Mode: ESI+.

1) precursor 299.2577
peakList = [(81.0684, 5), (97.1005, 6, "C7H13+"), (109.1010, 4, "C8H13+"), (123.1172, 4, "C9H15+"), (137.1324, 5, "C10H17+"), (141.1270, 17, "C9H17O+"), (253.2502, 12), (263.2393, 6), (281.2484, 10), (299.2581, 100, "precursor")]
Interpretation: C18H35O3+; most likely C18H34O3 as [M+H]+. No structure assigned. Estimated probability 0.83. Eluted at 524 s.
Chance of each structure for C18H34O3 [M+H]+: 10-Oxooctadecanoic acid, CCCCCCCCC(=O)CCCCCCCCC(=O)O 0.25; FA 18:1+1O, CCCCCCCCC1OC1CCCCCCCC(=O)O 0.05; other 0.70

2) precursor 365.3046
peakList = [(123.0427, 100, "C7H7O2+"), (124.0272, 4), (124.0490, 6), (165.0889, 5), (184.1780, 4), (207.1376, 4, "C13H19O2+"), (347.2941, 32, "C23H39O2+ loss of H2O"), (348.3024, 5), (363.2890, 5), (365.3036, 53, "precursor")]
Interpretation: C23H41O3+; most likely C23H40O3 as [M+H]+. No structure assigned. A better scan would help confirm this. Estimated probability 0.74. Eluted at 524 s.

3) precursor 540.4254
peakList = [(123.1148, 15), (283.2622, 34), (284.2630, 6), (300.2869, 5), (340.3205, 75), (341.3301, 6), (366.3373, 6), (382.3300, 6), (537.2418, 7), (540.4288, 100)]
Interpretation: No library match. Candidate ion formulas, none certain: C31H58NO6+ (score 0.25, explains 30%). Eluted at 525 s.

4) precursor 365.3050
peakList = [(93.0710, 5), (107.0629, 5), (123.0427, 100, "C7H7O2+"), (124.0426, 10), (137.0608, 12), (241.1164, 5), (319.2359, 6), (347.2929, 37, "C23H39O2+ loss of H2O"), (348.3010, 8), (365.3040, 56, "precursor")]
Interpretation: C23H41O3+; most likely C23H40O3 as [M+H]+. No structure assigned. A better scan would help confirm this. Estimated probability 0.75. Eluted at 525 s.

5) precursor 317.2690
peakList = [(81.0703, 11, "C6H9+"), (84.0864, 10), (97.1022, 11), (141.1297, 11), (151.1440, 10), (207.2067, 10), (225.2206, 19, "C15H29O+ loss of C3H8O3"), (281.2481, 10), (299.2579, 100, "C18H35O3+ loss of H2O"), (300.2574, 22)]
Interpretation: A weak lead: MG 15:0, C18H36O4, [M+H]+. Estimated probability 0.58. Eluted at 525 s.

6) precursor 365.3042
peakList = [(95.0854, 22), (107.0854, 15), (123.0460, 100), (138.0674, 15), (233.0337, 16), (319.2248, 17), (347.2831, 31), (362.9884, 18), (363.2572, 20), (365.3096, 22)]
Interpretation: Tentative composition C23H41O3+. Much of the strong signal is not assigned to this ion. Eluted at 527 s.

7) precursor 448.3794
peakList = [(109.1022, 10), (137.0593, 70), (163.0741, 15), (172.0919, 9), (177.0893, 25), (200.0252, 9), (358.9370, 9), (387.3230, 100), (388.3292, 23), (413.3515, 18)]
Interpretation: Ion formula C28H50NO3+; adduct and structure open. A better scan would help confirm this. Eluted at 528 s.

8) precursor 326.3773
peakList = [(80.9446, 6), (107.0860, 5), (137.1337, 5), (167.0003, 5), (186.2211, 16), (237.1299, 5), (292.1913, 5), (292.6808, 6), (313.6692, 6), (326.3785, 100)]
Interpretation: Ion formula C22H48N+; adduct and structure open. Eluted at 529 s.

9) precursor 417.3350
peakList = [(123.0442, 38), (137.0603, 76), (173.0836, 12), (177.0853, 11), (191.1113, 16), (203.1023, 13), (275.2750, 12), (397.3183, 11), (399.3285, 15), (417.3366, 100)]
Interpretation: Tentative composition C27H45O3+. Eluted at 530 s.

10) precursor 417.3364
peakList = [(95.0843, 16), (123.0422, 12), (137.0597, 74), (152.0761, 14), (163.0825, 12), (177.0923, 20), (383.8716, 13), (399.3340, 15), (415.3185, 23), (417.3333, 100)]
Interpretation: Tentative composition C27H45O3+. Eluted at 534 s.

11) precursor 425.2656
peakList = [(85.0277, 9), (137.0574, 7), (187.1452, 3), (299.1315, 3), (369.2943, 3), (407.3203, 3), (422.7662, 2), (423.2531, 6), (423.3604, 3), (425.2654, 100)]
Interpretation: Tentative composition C25H38NaO4+. Another ion of the same compound would help confirm this. Eluted at 535 s.

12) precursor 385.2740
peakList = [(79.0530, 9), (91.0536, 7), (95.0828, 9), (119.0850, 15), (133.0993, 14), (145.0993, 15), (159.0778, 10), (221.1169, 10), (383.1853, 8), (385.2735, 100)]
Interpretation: Tentative composition C25H37O3+. A better scan would help confirm this. Eluted at 535 s.

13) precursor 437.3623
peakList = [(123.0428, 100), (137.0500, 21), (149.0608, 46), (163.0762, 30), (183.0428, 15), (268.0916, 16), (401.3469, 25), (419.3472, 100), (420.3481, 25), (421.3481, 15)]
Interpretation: Tentative composition C27H49O4+. Eluted at 535 s.

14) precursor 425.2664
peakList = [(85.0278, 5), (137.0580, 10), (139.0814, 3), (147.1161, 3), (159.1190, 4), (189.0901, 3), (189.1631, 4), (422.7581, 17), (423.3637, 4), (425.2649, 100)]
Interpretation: Tentative composition C25H38NaO4+. Another ion of the same compound would help confirm this. Eluted at 536 s.

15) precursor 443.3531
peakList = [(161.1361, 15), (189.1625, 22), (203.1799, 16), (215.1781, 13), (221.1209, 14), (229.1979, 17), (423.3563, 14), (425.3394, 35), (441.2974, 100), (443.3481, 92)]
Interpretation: Tentative composition C29H47O3+. A better scan would help confirm this. Eluted at 536 s.

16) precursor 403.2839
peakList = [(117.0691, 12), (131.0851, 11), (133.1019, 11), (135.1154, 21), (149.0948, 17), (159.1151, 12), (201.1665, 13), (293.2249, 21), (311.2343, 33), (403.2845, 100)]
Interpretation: Ion formula C25H39O4+; adduct and structure open. Eluted at 537 s.

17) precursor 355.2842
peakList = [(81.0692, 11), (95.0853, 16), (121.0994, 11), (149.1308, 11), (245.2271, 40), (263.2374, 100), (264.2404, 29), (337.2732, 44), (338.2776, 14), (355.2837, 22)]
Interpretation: Ion formula C21H39O4+; adduct and structure open. A better scan would help confirm this. Eluted at 538 s.

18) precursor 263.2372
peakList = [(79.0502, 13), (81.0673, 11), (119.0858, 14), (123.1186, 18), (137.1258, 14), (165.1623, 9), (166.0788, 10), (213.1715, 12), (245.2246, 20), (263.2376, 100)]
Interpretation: Tentative composition C18H31O+. May be an in-source fragment. Eluted at 538 s.

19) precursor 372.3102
peakList = [(81.0697, 21, "C6H9+"), (95.0864, 15), (123.1179, 13), (149.0128, 10), (245.2269, 48), (263.2368, 100, "C18H31O+"), (264.2395, 15), (337.2021, 19), (337.2735, 42, "C21H37O3+ loss of H2O + NH3"), (355.2842, 13, "C21H39O4+ loss of NH3")]
Interpretation: C21H42NO4+; most likely C21H38O4 as [M+NH4]+. No structure assigned. Estimated probability 0.90. Eluted at 539 s.

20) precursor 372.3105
peakList = [(81.0695, 15, "C6H9+"), (95.0842, 14), (109.1013, 17, "C8H13+"), (123.1161, 19, "C9H15+"), (161.1321, 14, "C12H17+"), (245.2257, 36, "C18H29+"), (263.2365, 100, "C18H31O+"), (264.2409, 27), (337.2056, 20), (337.2730, 56, "C21H37O3+ loss of H2O + NH3")]
Interpretation: C21H42NO4+; most likely C21H38O4 as [M+NH4]+. No structure assigned. Estimated probability 0.97. Eluted at 540 s.

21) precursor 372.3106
peakList = [(81.0691, 15, "C6H9+"), (95.0841, 14), (109.1005, 13, "C8H13+"), (123.1155, 14, "C9H15+"), (245.2253, 42, "C18H29+"), (263.2359, 100, "C18H31O+"), (264.2407, 24), (337.2061, 18), (337.2730, 49, "C21H37O3+ loss of H2O + NH3"), (355.2844, 15, "C21H39O4+ loss of NH3")]
Interpretation: C21H42NO4+; most likely C21H38O4 as [M+NH4]+. No structure assigned. Estimated probability 0.98. Eluted at 541 s.

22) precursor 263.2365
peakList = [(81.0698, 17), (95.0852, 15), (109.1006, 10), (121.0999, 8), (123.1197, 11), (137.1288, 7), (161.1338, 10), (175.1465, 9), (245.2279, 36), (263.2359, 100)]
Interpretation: Ion formula C18H31O+; adduct and structure open. A better scan would help confirm this. Eluted at 541 s.

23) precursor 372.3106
peakList = [(81.0699, 13, "C6H9+"), (95.0853, 21, "C7H11+"), (109.1008, 18, "C8H13+"), (123.1161, 16, "C9H15+"), (245.2281, 45), (263.2372, 100, "C18H31O+"), (264.2394, 19), (337.2047, 22), (337.2742, 52), (355.2838, 21, "C21H39O4+ loss of NH3")]
Interpretation: C21H42NO4+; most likely C21H38O4 as [M+NH4]+. No structure assigned. Estimated probability 0.98. Eluted at 542 s.

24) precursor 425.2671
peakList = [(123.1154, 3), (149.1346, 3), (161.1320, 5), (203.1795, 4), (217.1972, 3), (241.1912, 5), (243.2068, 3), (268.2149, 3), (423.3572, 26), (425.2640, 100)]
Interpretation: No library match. No confident formula. By mass alone: 161.1320 C12H17+. Eluted at 542 s.

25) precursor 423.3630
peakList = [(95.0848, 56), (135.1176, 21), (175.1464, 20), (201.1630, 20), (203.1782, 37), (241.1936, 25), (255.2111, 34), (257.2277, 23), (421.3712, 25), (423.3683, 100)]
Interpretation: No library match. No confident formula. By mass alone: 95.0848 C7H11+. Eluted at 544 s.

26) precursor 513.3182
peakList = [(142.0265, 11, "C6H6O4+•"), (247.0590, 4), (341.3047, 100, "C21H41O3+"), (342.3090, 20), (369.3345, 4, "C23H45O3+"), (421.2658, 4), (477.2970, 9, "C24H46O7P+ loss of 2 H2O"), (478.3065, 4), (495.3013, 5), (511.3632, 4)]
Interpretation: A weak lead: LPG 18:0, C24H49O9P, [M+H]+. A better scan would help confirm this. Estimated probability 0.61. Eluted at 546 s.

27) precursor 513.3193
peakList = [(142.0231, 20), (155.0092, 6, "C3H8O5P+"), (341.3053, 100, "C21H41O3+"), (342.3089, 22), (369.3447, 4), (370.3518, 6), (477.2956, 9, "C24H46O7P+ loss of 2 H2O"), (495.3040, 6), (510.4966, 6), (511.4992, 5)]
Interpretation: A weak lead: LPG 18:0, C24H49O9P, [M+H]+. A better scan would help confirm this. Estimated probability 0.64. Eluted at 547 s.

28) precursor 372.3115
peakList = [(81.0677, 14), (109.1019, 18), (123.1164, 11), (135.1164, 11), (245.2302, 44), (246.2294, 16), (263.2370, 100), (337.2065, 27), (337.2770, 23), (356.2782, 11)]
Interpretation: C21H42NO4+; most likely C21H38O4 as [M+NH4]+. No structure assigned. Eluted at 548 s.

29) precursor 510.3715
peakList = [(121.1007, 4, "C9H13+"), (135.1165, 4, "C10H15+"), (142.0250, 100, "C2H9NO4P+"), (147.1171, 9, "C11H15+"), (161.1321, 7, "C12H17+"), (341.3056, 33, "C24H39N+•"), (342.3055, 6), (369.3514, 49, "C27H45+"), (370.3539, 12), (510.3679, 5, "precursor")]
Interpretation: Likely CC(C)CCCC(C)C1CCC2C3CC=C4CC(OP(=O)(O)OCCN)CCC4(C)C3CCC12C or a close isomer (C29H52NO4P, [M+H]+). Likely class: Steroids and steroid derivatives. Estimated probability 0.74. Eluted at 548 s.
Chance of each structure for C29H52NO4P [M+H]+: CC(C)CCCC(C)C1CCC2C3CC=C4CC(OP(=O)(O)OCCN)CCC4(C)C3CCC12C 0.34; other 0.66

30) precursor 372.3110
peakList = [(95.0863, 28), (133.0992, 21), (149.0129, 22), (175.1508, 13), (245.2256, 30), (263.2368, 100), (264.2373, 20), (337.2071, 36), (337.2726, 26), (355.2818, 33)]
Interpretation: A weak lead: MG 18:2, C21H38O4, [M+NH4]+. Eluted at 548 s.

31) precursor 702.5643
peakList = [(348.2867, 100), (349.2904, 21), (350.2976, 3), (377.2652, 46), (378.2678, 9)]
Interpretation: Tentative composition C43H76NO6+. A better scan would help confirm this. Estimated probability 0.78. Eluted at 550 s.

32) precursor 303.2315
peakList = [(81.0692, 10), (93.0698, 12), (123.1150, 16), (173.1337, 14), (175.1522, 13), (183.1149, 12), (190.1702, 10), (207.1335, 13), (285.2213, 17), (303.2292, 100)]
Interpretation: Ion formula C20H31O2+; adduct and structure open. Eluted at 550 s.

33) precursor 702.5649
peakList = [(347.1949, 2), (347.2672, 2), (348.2866, 100), (349.2925, 21), (363.2464, 2), (364.2462, 2), (377.2666, 52, "C23H37O4+"), (378.2681, 17), (379.2695, 1), (700.4630, 1)]
Interpretation: Tentative composition C43H76NO6+. A better scan would help confirm this. Estimated probability 0.78. Eluted at 551 s.

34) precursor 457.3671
peakList = [(121.0971, 13), (135.1150, 15), (163.1455, 15), (189.1627, 28, "C14H21+"), (191.1785, 93, "C14H23+"), (203.1796, 100, "C15H23+"), (249.1842, 36, "C16H25O2+"), (393.3489, 17), (439.3574, 74, "C30H47O2+ loss of H2O"), (440.3614, 20)]
Interpretation: [M+H]+ of C30H48O3; a weak lead is Oleanolic acid, CC1(C)CCC2(C(=O)O)CCC3(C)C(=CCC4C5(C)CCC(O)C(C)(C)C5CCC43C)C2C1 or something close to it. Estimated probability 0.67. Eluted at 552 s.
Chance of each structure for C30H48O3 [M+H]+: Oleanolic acid, CC1(C)CCC2(C(=O)O)CCC3(C)C(=CCC4C5(C)CCC(O)C(C)(C)C5CCC43C)C2C1 0.21; Ursolic acid, CC1CCC2(C(=O)O)CCC3(C)C(=CCC4C5(C)CCC(O)C(C)(C)C5CCC43C)C2C1C 0.12; Katonic acid, CC1(C(=O)O)CCC2(C)CCC3(C)C(=CCC4C5(C)CCC(O)C(C)(C)C5CCC43C)C2C1 0.07; Ursolic acid (Malol), CC1CC(C(=O)O)C2CCC3(C)C(=CCC4C5(C)CCC(O)C(C)(C)C5CCC43C)C2C1C 0.05; Oleanolic Acid (Caryophyllin), CC1(C)CC(C(=O)O)C2CCC3(C)C(=CCC4C5(C)CCC(O)C(C)(C)C5CCC43C)C2C1 0.05; other 0.50

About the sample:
Source: Mus musculus
Instrument: maXis
Dataset: CalTech murine model autism study
MassIVE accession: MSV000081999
